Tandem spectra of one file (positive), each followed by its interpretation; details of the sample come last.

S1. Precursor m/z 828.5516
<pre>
828.5486|60 "C46H80NNaO8P+ precursor"
826.5674|5
825.0515|5
824.5590|3
771.4807|6
770.4767|25 "C42H70NNaO8P+ (C4H10 lost)"
769.4765|43 "C43H71NaO8P+ (C3H9N lost)"
768.4940|4
649.5140|5
647.4932|5
646.4860|23
645.4836|57
624.5035|6
623.5005|11
185.0755|6
184.0717|100
146.9808|34
86.0968|7 "C5H12N+"
</pre>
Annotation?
Ion formula probably C46H80NNaO8P+. Elutes at 8.5 min.

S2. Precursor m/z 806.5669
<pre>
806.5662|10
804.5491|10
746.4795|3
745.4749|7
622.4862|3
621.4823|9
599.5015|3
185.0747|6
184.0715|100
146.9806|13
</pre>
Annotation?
Composition C46H81NO8P+; not identified further. A better scan would help confirm this. Elutes at 8.6 min.

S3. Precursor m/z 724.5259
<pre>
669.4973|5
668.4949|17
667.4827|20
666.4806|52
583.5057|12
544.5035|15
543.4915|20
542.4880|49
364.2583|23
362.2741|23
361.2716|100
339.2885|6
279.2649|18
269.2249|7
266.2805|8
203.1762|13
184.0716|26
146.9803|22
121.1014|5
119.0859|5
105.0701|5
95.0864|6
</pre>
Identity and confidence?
Composition C41H75NO7P+; not identified further. A better scan would help confirm this. Elutes at 8.6 min.

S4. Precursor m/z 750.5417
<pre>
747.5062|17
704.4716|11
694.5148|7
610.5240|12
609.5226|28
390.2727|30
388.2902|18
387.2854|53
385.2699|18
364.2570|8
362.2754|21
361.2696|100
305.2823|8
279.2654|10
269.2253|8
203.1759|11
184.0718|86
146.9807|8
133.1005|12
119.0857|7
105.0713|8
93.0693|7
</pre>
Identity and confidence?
Composition C43H77NO7P+; not identified further. A better scan would help confirm this. Elutes at 8.7 min.

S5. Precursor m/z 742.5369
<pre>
740.4989|3
704.4653|3
703.4634|12
604.5397|3
603.5230|13
602.5206|48
601.5172|100 "C39H69O4+"
599.4954|6
339.2861|4
313.2708|5
306.2748|4
265.2499|5
263.2330|6
185.0737|5
184.0715|95
164.0069|10
146.9823|3
121.1020|3
120.9655|4
95.0853|4 "C7H11+"
</pre>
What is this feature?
Composition C41H77NO8P+; not identified further. A better scan would help confirm this. Elutes at 8.8 min.

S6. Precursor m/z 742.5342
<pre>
704.4597|3
703.4692|9
603.5218|11
602.5185|43
601.5159|100 "C39H69O4+"
599.5016|5 "C39H67O4+"
337.2709|3
306.2783|6 "C20H36NO+"
185.0739|3
184.0711|94
164.0072|6
146.9797|4
124.9987|3
120.9645|3
</pre>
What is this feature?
Composition C41H77NO8P+; not identified further. Likely class: Glycerophospholipids. A better scan would help confirm this. Elutes at 8.8 min.

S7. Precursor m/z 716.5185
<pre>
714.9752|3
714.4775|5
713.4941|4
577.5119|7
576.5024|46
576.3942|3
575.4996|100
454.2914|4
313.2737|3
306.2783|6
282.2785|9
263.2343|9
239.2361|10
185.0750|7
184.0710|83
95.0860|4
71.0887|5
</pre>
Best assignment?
Composition C39H75NO8P+; not identified further. A better scan would help confirm this. Elutes at 8.8 min.

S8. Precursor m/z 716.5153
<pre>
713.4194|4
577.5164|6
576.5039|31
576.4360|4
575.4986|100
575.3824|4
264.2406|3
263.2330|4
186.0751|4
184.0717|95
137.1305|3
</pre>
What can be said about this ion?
Composition C39H75NO8P+; not identified further. Elutes at 8.9 min.

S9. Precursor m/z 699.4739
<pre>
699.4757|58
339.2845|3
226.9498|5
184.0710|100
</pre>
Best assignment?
Ion formula probably C37H68N2O8P+. A better scan would help confirm this. Elutes at 8.9 min.

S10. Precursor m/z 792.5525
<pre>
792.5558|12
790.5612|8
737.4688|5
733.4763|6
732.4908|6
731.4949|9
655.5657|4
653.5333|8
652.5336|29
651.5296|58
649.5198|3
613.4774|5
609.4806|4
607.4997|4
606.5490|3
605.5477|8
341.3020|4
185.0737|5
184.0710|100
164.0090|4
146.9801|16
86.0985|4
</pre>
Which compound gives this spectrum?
Composition C45H79NO8P+; not identified further. Elutes at 8.9 min.

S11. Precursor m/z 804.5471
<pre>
804.5466|100 "C44H80NNaO8P+ precursor"
747.4796|8
746.4765|34
745.4734|71
623.4877|10
622.4845|41
621.4807|95
600.5020|9
599.4980|20
489.2333|5
313.2702|9
185.0742|3
184.0709|62
164.9902|5
146.9802|66
86.0971|11 "C5H12N+"
</pre>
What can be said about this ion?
A weak lead: PC 36:4, C44H80NO8P, [M+Na]+. Elutes at 9.0 min.

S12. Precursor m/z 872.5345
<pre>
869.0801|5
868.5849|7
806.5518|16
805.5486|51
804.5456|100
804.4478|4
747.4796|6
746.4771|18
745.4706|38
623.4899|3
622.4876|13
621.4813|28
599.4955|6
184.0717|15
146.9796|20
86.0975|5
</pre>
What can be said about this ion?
Ion formula probably C47H80NNaO10P+. Another ion of the same compound would help confirm this. Elutes at 9.1 min.

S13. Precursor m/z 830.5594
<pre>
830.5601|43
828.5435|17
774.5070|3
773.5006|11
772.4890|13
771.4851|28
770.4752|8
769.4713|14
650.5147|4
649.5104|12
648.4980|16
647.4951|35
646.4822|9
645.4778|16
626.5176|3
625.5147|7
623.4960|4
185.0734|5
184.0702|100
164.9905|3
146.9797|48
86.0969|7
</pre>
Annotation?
Neutral losses: C3H9N to 771.4851. By mass alone: 86.0969 C5H12N+. No confident formula. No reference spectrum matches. Elutes at 9.1 min.

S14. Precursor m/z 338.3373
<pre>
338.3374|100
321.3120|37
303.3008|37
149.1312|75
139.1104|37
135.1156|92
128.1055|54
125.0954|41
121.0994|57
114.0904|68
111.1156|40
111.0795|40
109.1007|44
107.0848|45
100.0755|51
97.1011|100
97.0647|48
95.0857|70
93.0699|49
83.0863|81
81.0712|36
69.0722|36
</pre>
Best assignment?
Neutral losses: NH3 to 321.3120, H2O + NH3 to 303.3008. By mass alone: 109.1007 C8H13+, 107.0848 C8H11+, 97.1011 C7H13+, 95.0857 C7H11+, 93.0699 C7H9+, 83.0863 C6H11+. No confident formula. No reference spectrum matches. Elutes at 9.1 min.

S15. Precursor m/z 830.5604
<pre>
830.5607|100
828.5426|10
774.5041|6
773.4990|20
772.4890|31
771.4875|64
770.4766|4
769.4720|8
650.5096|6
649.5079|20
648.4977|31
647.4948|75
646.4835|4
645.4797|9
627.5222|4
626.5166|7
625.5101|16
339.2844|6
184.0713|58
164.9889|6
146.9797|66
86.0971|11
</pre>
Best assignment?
Neutral losses: C3H9N to 771.4875. By mass alone: 86.0971 C5H12N+. No confident formula. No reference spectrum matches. Elutes at 9.2 min.

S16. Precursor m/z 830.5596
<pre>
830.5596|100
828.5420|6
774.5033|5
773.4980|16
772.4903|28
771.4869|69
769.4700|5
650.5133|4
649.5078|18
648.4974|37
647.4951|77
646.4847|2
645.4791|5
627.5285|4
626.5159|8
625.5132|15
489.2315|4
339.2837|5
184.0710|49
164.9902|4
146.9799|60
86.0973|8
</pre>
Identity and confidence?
Neutral losses: C3H9N to 771.4869. By mass alone: 86.0973 C5H12N+. No confident formula. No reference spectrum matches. Elutes at 9.2 min.

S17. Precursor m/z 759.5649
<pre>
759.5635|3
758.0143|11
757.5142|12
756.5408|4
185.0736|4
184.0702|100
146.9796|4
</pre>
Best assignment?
Ion formula probably C41H80N2O8P+. Another ion of the same compound would help confirm this. Elutes at 9.4 min.

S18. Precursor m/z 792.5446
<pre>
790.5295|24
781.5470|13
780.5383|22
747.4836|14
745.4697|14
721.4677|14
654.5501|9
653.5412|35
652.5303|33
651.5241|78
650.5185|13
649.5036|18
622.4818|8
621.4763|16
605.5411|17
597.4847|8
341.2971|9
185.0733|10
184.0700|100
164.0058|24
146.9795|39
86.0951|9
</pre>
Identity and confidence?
Neutral losses: C2H8NO4P to 651.5241. No confident formula. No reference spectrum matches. Elutes at 9.5 min.

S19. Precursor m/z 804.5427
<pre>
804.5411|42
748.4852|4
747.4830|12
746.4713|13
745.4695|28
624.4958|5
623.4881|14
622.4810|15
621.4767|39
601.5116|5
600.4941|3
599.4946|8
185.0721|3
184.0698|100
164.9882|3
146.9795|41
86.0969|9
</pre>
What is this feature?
Neutral losses: C3H9N to 745.4695. By mass alone: 86.0969 C5H12N+. No confident formula. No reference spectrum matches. Elutes at 9.6 min.

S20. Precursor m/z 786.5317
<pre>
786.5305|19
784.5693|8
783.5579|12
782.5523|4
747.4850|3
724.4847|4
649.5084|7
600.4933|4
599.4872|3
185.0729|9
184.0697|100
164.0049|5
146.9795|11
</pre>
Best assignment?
Ion formula probably C42H77NO10P+. A better scan would help confirm this. Elutes at 9.6 min.

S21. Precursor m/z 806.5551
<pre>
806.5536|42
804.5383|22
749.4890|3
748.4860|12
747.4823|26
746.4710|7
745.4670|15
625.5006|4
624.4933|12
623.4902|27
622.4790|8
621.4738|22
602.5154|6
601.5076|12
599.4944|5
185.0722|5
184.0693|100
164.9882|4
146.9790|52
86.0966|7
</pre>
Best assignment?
Ion formula probably C46H79NO8P+. What was isolated is the M+2 isotope of that ion. Elutes at 9.6 min.

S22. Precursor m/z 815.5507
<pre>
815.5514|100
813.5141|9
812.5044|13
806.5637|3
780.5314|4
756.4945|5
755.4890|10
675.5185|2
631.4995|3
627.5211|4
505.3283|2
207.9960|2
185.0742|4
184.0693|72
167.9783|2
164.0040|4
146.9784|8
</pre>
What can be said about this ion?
Ion formula probably C46H81NaO8P+. Another ion of the same compound would help confirm this. Elutes at 9.8 min.

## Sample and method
Source: Mus musculus
Mass spectrometer: impact
Preparation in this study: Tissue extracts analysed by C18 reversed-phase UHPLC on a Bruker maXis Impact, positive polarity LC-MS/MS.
Sample metadata: treatment: Trichomonas colonization; method: C18 RP-UHPLC positive maXis Impact; material: uterus
